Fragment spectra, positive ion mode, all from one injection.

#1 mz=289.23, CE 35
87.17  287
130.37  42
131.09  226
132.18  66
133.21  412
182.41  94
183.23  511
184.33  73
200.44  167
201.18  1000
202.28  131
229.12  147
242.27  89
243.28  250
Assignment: Best ion formula, uncertain: C18H29N2O+. The call may need more than this one scan. tR 21.0 min.

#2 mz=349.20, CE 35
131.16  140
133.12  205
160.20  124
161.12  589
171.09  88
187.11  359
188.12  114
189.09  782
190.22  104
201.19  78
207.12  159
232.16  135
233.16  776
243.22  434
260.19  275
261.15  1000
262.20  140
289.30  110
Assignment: Best ion formula, uncertain: C20H29O5+. The call may need more than this one scan. tR 22.0 min.

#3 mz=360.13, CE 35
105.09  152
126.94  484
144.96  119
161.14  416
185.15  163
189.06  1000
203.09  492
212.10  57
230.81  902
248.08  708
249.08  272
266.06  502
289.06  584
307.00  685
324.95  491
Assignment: Best ion formula, uncertain: C15H22NO9+. The call may need more than this one scan. tR 21.7 min.

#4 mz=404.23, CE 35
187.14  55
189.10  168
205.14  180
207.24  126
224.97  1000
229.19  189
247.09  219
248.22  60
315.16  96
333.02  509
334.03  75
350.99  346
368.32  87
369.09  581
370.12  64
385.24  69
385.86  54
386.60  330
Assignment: Best ion formula, uncertain: C19H34NO8+. The call may need more than this one scan. tR 19.6 min.

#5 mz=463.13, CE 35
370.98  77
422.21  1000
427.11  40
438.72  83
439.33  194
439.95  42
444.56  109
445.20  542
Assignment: Best ion formula, uncertain: C23H22F3N2O3S+. The call may need more than this one scan. tR 36.9 min.

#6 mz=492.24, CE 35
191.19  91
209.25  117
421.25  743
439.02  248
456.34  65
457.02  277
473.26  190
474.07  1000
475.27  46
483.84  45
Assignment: Best ion formula, uncertain: C23H34N5O7+. The call may need more than this one scan. tR 20.8 min.

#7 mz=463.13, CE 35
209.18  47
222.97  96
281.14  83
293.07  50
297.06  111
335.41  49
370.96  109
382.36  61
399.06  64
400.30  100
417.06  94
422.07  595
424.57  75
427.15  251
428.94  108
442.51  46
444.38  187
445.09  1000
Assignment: Best ion formula, uncertain: C23H22F3N2O3S+. The call may need more than this one scan. tR 34.9 min.

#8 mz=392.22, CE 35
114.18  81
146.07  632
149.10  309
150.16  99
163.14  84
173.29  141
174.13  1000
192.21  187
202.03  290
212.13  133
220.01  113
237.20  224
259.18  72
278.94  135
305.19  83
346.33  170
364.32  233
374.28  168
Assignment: Best ion formula, uncertain: C20H30N3O5+. The call may need more than this one scan. tR 21.2 min.

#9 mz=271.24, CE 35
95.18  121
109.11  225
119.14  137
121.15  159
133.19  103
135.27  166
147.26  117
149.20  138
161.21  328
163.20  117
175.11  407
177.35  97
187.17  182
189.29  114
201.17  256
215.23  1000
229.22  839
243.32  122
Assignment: Best ion formula, uncertain: C20H31+. The call may need more than this one scan. tR 29.9 min.

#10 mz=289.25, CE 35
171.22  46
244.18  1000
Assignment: Best ion formula, uncertain: C15H33N2O3+. The call may need more than this one scan. tR 31.6 min.

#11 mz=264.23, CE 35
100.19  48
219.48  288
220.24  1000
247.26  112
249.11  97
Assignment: Best ion formula, uncertain: C17H30NO+. The call may need more than this one scan. tR 30.2 min.

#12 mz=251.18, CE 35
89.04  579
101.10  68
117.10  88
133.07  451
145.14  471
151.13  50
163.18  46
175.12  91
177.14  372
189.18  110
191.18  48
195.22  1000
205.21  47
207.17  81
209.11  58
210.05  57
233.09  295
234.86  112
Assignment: Best ion formula, uncertain: C12H27O5+. The call may need more than this one scan. tR 27.7 min.

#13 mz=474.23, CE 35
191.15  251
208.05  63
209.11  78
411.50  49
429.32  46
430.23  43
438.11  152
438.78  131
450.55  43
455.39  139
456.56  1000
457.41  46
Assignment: Best ion formula, uncertain: C22H36NO10+. The call may need more than this one scan. tR 25.6 min.

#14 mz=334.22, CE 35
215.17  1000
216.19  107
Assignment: Best ion formula, uncertain: C16H32NO6+. The call may need more than this one scan. tR 20.6 min.

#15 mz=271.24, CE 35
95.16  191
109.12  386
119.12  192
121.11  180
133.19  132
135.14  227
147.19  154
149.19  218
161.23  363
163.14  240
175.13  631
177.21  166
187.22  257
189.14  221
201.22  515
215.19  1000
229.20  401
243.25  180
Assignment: Best ion formula, uncertain: C20H31+. The call may need more than this one scan. tR 29.0 min.

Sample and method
Listed for the study as a whole: Physcomitrium patens, blank sample
Instrument: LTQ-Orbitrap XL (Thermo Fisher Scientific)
Sample metadata: strain: Gransden; treatment: 15N treatment; organism: Physcomitrium patens
Project: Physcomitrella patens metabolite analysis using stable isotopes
